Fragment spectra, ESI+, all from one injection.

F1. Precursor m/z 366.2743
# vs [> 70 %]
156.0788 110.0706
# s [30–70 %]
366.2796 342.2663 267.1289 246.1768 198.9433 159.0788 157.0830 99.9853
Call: Ion formula C20H36N3O3+; adduct and structure open. A better scan would help confirm this. RT 305 s.

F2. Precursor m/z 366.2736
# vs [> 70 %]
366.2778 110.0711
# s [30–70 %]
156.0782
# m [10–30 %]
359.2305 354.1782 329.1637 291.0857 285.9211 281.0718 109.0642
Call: Ion formula C20H36N3O3+; adduct and structure open. A better scan would help confirm this. RT 306 s.

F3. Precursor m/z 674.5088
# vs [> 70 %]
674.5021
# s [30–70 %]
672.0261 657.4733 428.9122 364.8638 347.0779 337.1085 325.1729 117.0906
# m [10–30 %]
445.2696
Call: Ion formula probably C33H72NO12+. A better scan would help confirm this. Much of the strong signal is not assigned to this ion. RT 306 s.

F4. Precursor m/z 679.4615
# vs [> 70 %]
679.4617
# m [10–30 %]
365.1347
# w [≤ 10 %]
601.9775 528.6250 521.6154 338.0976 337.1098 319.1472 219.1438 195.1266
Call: Ion formula probably C33H68NaO12+. This ion alone may not settle the call. RT 306 s.

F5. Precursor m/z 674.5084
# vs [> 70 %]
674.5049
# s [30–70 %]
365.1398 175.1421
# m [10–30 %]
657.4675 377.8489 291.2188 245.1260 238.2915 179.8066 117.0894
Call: Ion formula probably C33H72NO12+. A better scan would help confirm this. Much of the strong signal is not assigned to this ion. RT 307 s.

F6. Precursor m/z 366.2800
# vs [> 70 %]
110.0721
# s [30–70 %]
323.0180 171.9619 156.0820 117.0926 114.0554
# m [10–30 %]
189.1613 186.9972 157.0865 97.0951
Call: Fragments with one fitting formula: 156.0820 C11H10N+, 114.0554 C5H8NO2+. No formula scored well. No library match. RT 307 s.

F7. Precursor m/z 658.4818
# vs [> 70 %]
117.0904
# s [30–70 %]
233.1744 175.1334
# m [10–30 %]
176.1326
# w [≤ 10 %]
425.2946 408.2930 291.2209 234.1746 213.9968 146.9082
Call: Formula candidates: C36H69NO7P+ 0.30. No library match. RT 308 s.

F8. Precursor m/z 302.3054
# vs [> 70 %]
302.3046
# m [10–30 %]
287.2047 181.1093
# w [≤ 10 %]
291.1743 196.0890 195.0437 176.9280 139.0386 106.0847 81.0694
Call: Ion formula probably C18H40NO2+. RT 315 s.

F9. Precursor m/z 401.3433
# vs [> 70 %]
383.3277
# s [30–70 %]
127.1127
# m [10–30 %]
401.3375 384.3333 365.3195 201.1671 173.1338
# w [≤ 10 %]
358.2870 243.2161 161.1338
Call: Neutral losses: 2 H2O to 365.3195. Peaks explained: 365.3195 C27H41+, 173.1338 C13H17+, 127.1127 C8H15O+. Ion formula C27H45O2+; adduct and structure open. RT 315 s.

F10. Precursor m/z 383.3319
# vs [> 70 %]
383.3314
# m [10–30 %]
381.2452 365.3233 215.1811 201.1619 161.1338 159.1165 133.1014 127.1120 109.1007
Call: Fragments with one fitting formula: 159.1165 C12H15+, 133.1014 C10H13+. No formula scored well. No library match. RT 316 s.

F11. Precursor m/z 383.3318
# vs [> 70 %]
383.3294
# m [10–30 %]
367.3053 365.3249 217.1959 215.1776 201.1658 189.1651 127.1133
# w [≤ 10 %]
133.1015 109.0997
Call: Fragments with one fitting formula: 133.1015 C10H13+. No formula scored well. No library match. RT 317 s.

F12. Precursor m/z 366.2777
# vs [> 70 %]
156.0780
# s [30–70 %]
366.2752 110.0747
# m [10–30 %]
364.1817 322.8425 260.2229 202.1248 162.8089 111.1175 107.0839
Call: Ion formula probably C20H36N3O3+. A better scan would help confirm this. RT 317 s.

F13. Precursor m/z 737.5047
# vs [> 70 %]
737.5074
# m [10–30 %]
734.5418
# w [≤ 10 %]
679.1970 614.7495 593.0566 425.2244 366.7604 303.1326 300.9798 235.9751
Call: Ion formula C36H74NaO13+; adduct and structure open. This ion alone may not settle the call. RT 322 s.

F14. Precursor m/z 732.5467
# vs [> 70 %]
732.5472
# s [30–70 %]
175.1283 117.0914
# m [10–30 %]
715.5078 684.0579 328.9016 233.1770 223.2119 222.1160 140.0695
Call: Ion formula probably C36H78NO13+. RT 324 s.

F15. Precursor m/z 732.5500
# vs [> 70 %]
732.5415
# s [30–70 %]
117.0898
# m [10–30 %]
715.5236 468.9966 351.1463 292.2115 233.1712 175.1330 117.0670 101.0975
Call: Neutral losses: NH3 to 715.5236. Ion formula probably C36H78NO13+. A better scan would help confirm this. RT 325 s.

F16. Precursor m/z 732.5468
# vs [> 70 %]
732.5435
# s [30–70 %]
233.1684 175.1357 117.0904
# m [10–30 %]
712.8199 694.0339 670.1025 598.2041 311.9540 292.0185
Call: Ion formula probably C36H78NO13+. A better scan would help confirm this. RT 325 s.

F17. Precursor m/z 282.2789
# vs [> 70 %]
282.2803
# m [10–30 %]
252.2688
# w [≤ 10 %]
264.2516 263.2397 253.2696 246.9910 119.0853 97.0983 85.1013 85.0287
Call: Neutral losses: CH2O to 252.2688. Fragment formulas: 252.2688 C17H34N+, 119.0853 C9H11+, 85.1013 C6H13+. Ion formula probably C18H36NO+. RT 326 s.

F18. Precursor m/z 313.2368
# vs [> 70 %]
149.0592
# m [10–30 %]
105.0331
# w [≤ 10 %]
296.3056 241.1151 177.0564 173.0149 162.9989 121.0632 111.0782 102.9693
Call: Ion C18H33O4+, likely [M+H]+ of C18H32O4; structure open. A better scan would help confirm this. RT 326 s.

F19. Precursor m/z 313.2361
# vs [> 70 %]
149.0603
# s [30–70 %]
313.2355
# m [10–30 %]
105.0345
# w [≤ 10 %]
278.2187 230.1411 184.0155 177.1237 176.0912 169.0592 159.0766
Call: Ion C18H33O4+, likely [M+H]+ of C18H32O4; structure open. A better scan would help confirm this. RT 327 s.

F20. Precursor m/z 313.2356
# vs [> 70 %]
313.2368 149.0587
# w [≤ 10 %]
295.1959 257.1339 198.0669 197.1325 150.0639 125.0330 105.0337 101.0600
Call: Ion formula probably C18H33O4+. A better scan would help confirm this. RT 330 s.

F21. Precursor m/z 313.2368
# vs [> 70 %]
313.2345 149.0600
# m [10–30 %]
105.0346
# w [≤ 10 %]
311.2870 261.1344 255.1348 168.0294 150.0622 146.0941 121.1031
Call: Formula candidates: C18H33O4+ 0.22. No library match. RT 332 s.

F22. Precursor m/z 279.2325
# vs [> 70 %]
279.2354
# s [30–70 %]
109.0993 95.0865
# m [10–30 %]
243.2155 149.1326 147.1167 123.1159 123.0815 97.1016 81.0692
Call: Fragments with one fitting formula: 149.1326 C11H17+, 97.1016 C7H13+, 95.0865 C7H11+. No formula scored well. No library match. RT 338 s.

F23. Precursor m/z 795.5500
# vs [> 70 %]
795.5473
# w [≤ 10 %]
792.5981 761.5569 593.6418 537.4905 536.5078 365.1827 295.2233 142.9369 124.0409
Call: Ion formula probably C39H80NaO14+. This ion alone may not settle the call. RT 339 s.

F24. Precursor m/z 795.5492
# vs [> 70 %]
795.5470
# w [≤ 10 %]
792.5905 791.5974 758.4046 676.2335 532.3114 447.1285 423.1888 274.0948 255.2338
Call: Ion formula probably C39H80NaO14+. This ion alone may not settle the call. RT 342 s.

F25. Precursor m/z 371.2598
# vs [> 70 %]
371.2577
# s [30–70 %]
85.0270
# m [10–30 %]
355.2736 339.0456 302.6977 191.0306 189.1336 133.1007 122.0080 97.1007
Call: Ion formula probably C24H35O3+. Much of the strong signal is not assigned to this ion. RT 342 s.

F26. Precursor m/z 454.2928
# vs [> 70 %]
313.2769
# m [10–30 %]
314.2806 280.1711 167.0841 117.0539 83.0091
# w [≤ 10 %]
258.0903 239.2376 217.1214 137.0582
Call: Ion formula probably C21H45NO7P+. RT 346 s.

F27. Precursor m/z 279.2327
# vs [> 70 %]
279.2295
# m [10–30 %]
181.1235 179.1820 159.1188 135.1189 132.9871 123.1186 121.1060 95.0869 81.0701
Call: Fragments with one fitting formula: 81.0701 C6H9+. No formula scored well. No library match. RT 347 s.

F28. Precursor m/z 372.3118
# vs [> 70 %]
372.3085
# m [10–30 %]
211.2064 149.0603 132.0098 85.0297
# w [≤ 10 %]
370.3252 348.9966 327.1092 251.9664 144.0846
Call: Fragment formulas: 211.2064 C14H27O+, 149.0603 C9H9O2+, 85.0297 C4H5O2+. Ion formula probably C21H42NO4+. RT 350 s.

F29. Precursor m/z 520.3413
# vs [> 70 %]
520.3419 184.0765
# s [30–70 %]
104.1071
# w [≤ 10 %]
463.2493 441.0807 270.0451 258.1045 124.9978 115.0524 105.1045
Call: Peaks explained: 184.0765 C12H10NO+, 104.1071 C5H14NO+. Likely the lipid LPC 18:2 (C26H50NO7P, [M+H]+). RT 352 s.

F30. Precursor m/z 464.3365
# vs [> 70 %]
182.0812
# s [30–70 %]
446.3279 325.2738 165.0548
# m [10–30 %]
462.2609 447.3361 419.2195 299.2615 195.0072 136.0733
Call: Neutral losses: H2O to 446.3279. Ion formula probably C27H46NO5+. RT 352 s.
Chance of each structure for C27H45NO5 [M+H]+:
- CCCCCCCC(O)CCCCCCCCCC(=O)NC(Cc1ccc(O)cc1)C(=O)O (in silico) (5%)
- O=C(CCCCCCCCCCCCCCCCCO)NC(Cc1ccc(O)cc1)C(=O)O (in silico) (5%)
- CCCCCCCCCCCCCCCC(O)CC(=O)NC(Cc1ccc(O)cc1)C(=O)O (in silico) (5%)
- none of these (85%)

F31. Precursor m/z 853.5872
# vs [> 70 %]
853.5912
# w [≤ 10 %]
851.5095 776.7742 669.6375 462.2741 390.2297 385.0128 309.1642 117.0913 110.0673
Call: Ion formula probably C42H86NaO15+. This ion alone may not settle the call. RT 355 s.

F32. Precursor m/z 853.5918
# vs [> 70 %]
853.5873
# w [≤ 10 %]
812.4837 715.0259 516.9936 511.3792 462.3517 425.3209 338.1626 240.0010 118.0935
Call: Ion formula probably C42H86NaO15+. This ion alone may not settle the call. RT 356 s.

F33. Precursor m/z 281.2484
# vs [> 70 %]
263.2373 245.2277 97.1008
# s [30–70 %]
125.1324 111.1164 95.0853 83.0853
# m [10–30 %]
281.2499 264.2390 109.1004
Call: Neutral losses: H2O to 263.2373, 2 H2O to 245.2277. Fragments: 263.2373 C18H31O+, 245.2277 C18H29+, 97.1008 C7H13+. Ion C18H33O2+, likely [M+H]+ of C18H32O2; structure open. Class: Fatty Acyls. RT 357 s.

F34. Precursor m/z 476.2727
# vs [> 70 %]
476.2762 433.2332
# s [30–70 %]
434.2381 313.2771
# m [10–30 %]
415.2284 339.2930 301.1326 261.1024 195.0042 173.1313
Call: Tentatively the lipid LPE 16:0 (C21H44NO7P, [M+Na]+). RT 360 s.

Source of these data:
Organism: Homo sapiens
Mass spectrometer: impact
Study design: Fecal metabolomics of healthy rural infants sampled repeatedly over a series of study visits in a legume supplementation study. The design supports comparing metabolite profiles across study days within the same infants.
Material: feces
Clinical group: healthy
Method: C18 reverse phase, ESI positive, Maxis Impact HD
Time: day 6
Extract: ethanol-water (9:1)
Data set: Malawi Legume Study
Accession: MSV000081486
